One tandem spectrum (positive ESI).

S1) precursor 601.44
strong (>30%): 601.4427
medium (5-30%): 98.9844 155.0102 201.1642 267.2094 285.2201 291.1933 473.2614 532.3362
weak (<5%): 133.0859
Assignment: No formula scored well. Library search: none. RT = 23.4 min

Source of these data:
Organism: Theonella swinhoei
Mass spectrometer: Q Exactive
Preparation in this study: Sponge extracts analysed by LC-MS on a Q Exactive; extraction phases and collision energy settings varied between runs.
Material: sponge tissue
Title: Theonella swinhoei (white chemotype)
